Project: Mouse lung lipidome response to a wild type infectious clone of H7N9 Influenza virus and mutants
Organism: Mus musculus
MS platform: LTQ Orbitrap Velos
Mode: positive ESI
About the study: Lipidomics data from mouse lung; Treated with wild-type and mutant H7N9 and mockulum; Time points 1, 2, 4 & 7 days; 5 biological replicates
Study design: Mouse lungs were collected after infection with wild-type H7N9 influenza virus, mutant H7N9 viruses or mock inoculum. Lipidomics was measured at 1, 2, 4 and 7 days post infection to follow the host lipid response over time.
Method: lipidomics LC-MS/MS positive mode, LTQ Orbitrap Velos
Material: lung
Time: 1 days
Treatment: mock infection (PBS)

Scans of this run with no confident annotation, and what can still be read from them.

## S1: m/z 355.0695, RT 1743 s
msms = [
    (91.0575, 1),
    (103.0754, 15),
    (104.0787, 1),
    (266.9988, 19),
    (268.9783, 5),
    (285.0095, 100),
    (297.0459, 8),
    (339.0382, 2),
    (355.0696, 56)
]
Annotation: Likely siloxane background ion. Estimated probability 0.95.

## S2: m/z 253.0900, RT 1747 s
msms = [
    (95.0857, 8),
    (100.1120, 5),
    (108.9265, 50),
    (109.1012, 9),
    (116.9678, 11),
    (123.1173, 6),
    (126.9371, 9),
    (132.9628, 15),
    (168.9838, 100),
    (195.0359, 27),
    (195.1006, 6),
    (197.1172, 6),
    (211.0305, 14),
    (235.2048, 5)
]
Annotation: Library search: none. No formula scored well. Small ions: 123.1173 C9H15+, 109.1012 C8H13+, 95.0857 C7H11+.

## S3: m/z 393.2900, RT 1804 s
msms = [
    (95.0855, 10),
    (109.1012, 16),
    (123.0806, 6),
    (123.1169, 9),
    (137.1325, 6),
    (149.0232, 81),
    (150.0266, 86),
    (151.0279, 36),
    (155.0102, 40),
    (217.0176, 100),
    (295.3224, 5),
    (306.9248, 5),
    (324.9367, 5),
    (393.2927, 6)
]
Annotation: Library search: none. No formula scored well. Small ions: 137.1325 C10H17+, 123.1169 C9H15+, 123.0806 C8H11O+, 109.1012 C8H13+, 95.0855 C7H11+.

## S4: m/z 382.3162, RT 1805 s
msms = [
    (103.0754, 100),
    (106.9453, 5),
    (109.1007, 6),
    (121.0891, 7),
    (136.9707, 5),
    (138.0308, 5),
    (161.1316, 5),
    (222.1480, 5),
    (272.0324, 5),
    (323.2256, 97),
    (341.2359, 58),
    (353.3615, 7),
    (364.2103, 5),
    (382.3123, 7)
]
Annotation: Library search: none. No formula scored well. Small ions: 109.1007 C8H13+, 103.0754 C5H11O2+.

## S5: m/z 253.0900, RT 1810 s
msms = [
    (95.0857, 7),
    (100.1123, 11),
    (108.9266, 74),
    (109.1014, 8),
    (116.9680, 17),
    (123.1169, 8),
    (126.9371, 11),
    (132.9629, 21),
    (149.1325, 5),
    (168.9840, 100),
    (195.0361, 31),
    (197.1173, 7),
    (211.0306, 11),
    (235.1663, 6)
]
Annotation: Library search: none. No formula scored well. Small ions: 149.1325 C11H17+, 123.1169 C9H15+, 109.1014 C8H13+, 95.0857 C7H11+.

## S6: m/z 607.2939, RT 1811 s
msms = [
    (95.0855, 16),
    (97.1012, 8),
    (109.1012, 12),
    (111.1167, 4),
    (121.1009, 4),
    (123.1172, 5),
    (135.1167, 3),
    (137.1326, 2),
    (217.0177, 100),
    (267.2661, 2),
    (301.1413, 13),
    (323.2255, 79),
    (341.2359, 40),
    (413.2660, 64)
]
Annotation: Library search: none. No formula scored well. Small ions: 123.1172 C9H15+, 109.1012 C8H13+, 97.1012 C7H13+, 95.0855 C7H11+.

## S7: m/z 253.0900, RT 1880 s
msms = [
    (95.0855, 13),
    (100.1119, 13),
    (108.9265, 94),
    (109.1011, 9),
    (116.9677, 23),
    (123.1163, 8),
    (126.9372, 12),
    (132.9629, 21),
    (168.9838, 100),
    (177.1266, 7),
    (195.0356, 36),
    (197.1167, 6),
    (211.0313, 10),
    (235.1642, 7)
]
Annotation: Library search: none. No formula scored well. Small ions: 123.1163 C9H15+, 109.1011 C8H13+, 95.0855 C7H11+.

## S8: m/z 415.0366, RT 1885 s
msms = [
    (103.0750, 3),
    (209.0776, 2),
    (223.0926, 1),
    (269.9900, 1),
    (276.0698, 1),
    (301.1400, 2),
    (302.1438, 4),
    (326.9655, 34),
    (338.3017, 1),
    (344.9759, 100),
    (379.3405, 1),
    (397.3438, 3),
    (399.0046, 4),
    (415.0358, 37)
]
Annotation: Likely inorganic or metal-containing ion. Estimated probability 0.80.

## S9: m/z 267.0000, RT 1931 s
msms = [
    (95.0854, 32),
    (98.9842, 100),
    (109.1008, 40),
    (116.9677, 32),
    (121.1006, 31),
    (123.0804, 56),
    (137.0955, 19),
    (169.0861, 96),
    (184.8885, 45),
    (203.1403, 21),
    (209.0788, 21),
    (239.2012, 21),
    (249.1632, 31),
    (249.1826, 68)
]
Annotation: Likely inorganic or metal-containing ion. A better scan would help confirm this. Estimated probability 0.71.

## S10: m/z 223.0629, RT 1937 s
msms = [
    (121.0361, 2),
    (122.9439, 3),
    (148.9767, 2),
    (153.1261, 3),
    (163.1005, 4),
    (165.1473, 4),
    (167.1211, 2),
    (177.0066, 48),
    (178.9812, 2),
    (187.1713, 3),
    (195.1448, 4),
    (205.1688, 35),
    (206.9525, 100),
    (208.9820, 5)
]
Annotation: Likely siloxane background ion. A better scan would help confirm this. Estimated probability 0.93.

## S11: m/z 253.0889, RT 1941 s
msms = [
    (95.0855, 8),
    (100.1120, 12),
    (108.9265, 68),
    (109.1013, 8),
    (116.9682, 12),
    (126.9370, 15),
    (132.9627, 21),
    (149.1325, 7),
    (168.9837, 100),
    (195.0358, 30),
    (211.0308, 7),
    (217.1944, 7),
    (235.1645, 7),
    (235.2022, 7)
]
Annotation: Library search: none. No formula scored well. Small ions: 149.1325 C11H17+, 109.1013 C8H13+, 95.0855 C7H11+.

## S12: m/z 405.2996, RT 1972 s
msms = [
    (98.9648, 5),
    (109.1018, 9, "C8H13+"),
    (136.0311, 6),
    (146.9556, 6),
    (149.0231, 100, "C8H5O3+"),
    (237.0759, 7),
    (245.8591, 7),
    (259.7993, 6),
    (272.2162, 8),
    (281.0486, 6),
    (325.9311, 6),
    (338.8668, 6)
]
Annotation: Best ion formula, uncertain: C25H41O4+. Estimated probability 0.56.

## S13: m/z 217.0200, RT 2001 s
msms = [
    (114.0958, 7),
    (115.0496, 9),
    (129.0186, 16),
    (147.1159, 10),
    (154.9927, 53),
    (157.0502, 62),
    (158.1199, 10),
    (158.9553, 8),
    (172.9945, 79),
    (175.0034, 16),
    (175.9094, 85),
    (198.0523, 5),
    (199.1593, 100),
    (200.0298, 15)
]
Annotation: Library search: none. No formula scored well.

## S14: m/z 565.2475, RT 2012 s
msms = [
    (159.0804, 17, "C11H11O+"),
    (213.1635, 9, "C16H21+"),
    (215.1427, 44, "C15H19O+"),
    (223.0515, 100, "C11H12O3P+"),
    (241.0618, 13, "C11H14O4P+"),
    (271.2054, 46, "C19H27O+"),
    (279.1141, 65, "C15H20O3P+"),
    (297.1247, 12, "C15H22O4P+"),
    (335.1765, 16, "C19H28O3P+"),
    (377.0913, 26, "C15H23O7P2+ loss of C14H20"),
    (397.0598, 15, "C17H19O7P2+ loss of C12H24"),
    (453.1222, 61, "C21H27O7P2+ loss of C8H16"),
    (509.1843, 82, "C25H35O7P2+ loss of C4H8"),
    (565.2467, 43, "C29H43O7P2+ (precursor)")
]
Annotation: Best ion formula, uncertain: C29H43O7P2+. Estimated probability 0.58.

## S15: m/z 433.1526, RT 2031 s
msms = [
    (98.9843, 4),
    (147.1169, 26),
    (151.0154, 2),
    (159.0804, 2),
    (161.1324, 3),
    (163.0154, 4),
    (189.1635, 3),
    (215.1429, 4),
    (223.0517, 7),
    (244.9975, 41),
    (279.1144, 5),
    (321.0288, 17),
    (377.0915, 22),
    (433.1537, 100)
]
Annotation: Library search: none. Tentative formulas, best first: C19H31O7P2+ (100% of fragment height). Precursor loses C4H8 to 377.0915. Small ions: 161.1324 C12H17+, 147.1169 C11H15+.

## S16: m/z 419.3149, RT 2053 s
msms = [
    (148.1414, 2),
    (149.0231, 100, "C8H5O3+"),
    (153.0545, 15, "C8H9O3+"),
    (165.0867, 2),
    (167.0336, 3),
    (238.0895, 2),
    (245.0015, 2),
    (341.2796, 2),
    (366.8249, 2)
]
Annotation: Likely formula C26H42O4 ([M+H]+, ion C26H43O4+). Likely class: Benzene and substituted derivatives. Estimated probability 0.70.
Ranked candidates for C26H42O4 [M+H]+: 29% Diisononyl phthalate, CC(C)CCCCCCOC(=O)c1ccccc1C(=O)OCCCCCCC(C)C | 6% Dinonyl phthalate, CCCCCCCCCOC(=O)c1ccccc1C(=O)OCCCCCCCCC | 6% Octyl decyl phthalate, CCCCCCCCCCOC(=O)c1ccccc1C(=O)OCCCCCCCC | 4% bis(2-ethylheptyl) benzene-1,2-dicarboxylate, CCCCCC(CC)COC(=O)c1ccccc1C(=O)OCC(CC)CCCCC | 55% not listed

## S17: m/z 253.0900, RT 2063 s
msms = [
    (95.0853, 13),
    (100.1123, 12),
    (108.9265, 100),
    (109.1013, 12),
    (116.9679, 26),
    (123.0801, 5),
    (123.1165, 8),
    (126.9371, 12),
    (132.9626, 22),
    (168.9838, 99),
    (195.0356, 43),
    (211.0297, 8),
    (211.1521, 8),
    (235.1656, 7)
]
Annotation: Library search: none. No formula scored well. Small ions: 123.1165 C9H15+, 109.1013 C8H13+, 95.0853 C7H11+.

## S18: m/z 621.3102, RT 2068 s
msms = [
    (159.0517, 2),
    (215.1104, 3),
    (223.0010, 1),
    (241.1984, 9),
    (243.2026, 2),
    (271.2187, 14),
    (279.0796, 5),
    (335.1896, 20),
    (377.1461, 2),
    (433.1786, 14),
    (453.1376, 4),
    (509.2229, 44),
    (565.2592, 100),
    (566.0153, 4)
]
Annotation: Composition C33H51O7P2+; not identified further. A better scan would help confirm this.

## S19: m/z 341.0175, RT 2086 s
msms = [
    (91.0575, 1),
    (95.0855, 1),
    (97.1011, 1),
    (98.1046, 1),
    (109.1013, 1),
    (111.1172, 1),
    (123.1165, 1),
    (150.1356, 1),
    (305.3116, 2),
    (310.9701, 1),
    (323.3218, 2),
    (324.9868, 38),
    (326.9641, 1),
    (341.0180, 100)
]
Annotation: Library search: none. Tentative formulas, best first: C10H15O9P2+ (61% of fragment height).

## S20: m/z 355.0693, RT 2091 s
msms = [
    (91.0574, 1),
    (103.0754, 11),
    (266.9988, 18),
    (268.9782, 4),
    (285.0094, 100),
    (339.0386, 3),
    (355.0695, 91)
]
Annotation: Likely siloxane background ion. Estimated probability 0.95.

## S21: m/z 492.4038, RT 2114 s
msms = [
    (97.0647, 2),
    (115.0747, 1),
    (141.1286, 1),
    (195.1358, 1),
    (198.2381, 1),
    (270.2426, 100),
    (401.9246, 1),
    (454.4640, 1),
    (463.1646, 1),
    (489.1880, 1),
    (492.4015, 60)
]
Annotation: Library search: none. Tentative formulas, best first: C30H54NO4+ (62% of fragment height). If right, neutral C30H53NO4, [M+H]+.

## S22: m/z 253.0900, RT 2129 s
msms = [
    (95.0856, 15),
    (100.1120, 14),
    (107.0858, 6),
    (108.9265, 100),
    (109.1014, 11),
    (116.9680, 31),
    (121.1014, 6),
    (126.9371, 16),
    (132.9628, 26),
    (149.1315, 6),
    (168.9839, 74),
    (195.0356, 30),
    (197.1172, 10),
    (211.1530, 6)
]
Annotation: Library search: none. No formula scored well. Small ions: 121.1014 C9H13+, 109.1014 C8H13+, 107.0858 C8H11+, 95.0856 C7H11+.

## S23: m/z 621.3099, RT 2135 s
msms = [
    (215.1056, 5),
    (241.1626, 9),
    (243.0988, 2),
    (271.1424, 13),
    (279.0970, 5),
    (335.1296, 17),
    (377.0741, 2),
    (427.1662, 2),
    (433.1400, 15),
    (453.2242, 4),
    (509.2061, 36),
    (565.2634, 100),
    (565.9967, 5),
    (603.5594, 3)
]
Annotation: Composition C33H51O7P2+; not identified further. A better scan would help confirm this.

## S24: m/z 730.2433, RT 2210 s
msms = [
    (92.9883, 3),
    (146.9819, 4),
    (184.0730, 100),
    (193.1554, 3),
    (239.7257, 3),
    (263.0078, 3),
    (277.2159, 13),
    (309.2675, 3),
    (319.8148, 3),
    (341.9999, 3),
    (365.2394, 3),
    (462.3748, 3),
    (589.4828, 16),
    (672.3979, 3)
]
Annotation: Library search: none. Tentative formulas, best first: C30H46NNaO16P+ (67% of fragment height).

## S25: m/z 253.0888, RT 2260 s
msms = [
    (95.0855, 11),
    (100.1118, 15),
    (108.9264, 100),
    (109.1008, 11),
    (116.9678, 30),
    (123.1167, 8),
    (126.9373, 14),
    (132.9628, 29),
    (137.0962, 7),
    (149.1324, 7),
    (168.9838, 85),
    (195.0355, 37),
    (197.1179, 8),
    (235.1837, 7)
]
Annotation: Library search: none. No formula scored well. Small ions: 149.1324 C11H17+, 137.0962 C9H13O+, 123.1167 C9H15+, 109.1008 C8H13+, 95.0855 C7H11+.

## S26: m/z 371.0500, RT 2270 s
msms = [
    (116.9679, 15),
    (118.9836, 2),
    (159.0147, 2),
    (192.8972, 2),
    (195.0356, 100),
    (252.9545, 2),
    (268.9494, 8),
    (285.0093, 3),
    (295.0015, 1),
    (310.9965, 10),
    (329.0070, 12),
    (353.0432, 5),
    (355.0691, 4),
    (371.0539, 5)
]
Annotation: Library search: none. Tentative formulas, best first: C15H16O9P+ (61% of fragment height).

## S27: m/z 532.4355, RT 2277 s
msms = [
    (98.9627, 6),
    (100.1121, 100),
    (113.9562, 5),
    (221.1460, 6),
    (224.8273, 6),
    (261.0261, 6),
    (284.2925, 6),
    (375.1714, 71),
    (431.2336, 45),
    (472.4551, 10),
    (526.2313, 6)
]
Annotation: Best ion formula, uncertain: C33H58NO4+. A better scan would help confirm this. Much of the strong signal is not assigned to this ion.

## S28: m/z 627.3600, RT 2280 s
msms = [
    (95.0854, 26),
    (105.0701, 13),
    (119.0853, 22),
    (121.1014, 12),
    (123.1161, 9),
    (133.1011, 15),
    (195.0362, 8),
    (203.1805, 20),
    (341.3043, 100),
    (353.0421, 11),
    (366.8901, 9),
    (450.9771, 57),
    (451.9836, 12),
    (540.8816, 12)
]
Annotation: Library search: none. No formula scored well. Small ions: 133.1011 C10H13+, 123.1161 C9H15+, 121.1014 C9H13+, 119.0853 C9H11+, 105.0701 C8H9+, 95.0854 C7H11+.

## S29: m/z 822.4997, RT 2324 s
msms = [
    (325.1205, 7, "C21H18NaO2+"),
    (368.1236, 24, "C19H18N3O5+"),
    (382.1077, 11, "C24H16NO4+"),
    (386.1256, 19),
    (586.3285, 100),
    (587.3296, 18),
    (588.2841, 4),
    (604.3378, 49),
    (605.3629, 6),
    (637.6217, 6),
    (765.4698, 4, "C47H66NaO7+ loss of CH3N3"),
    (766.4469, 33),
    (767.4438, 6),
    (804.6068, 14)
]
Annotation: Likely formula C48H69N3O7 ([M+Na]+, ion C48H69N3NaO7+). A better scan would help confirm this. Estimated probability 0.83.
Ranked candidates for C48H69N3O7 [M+Na]+: 5% CC(C)(C)c1cc(Cn2c(=O)n(Cc3cc(C(C)(C)C)c(O)c(C(C)(C)C)c3)c(=O)n(Cc3cc(C(C)(C)C)c(O)c(C(C)(C)CO)c3)c2=O)cc(C(C)(C)C)c1O (in silico) | 3% CC(C)(C)c1cc(Cn2c(=O)n(Cc3cc(C(C)(C)C)c(O)c(C(C)(C)C)c3)c(=O)n(C(O)c3cc(C(C)(C)C)c(O)c(C(C)(C)C)c3)c2=O)cc(C(C)(C)C)c1O (in silico) | 3% CC(C)(C)c1cc(Cn2c(=O)n(Cc3cc(C(C)(C)C)c(O)c(C(C)(C)C)c3)c(=O)n(Cc3cc(C(C)(C)C)c(O)c(C(C)(C)C)c3O)c2=O)cc(C(C)(C)C)c1O (in silico) | 89% not listed
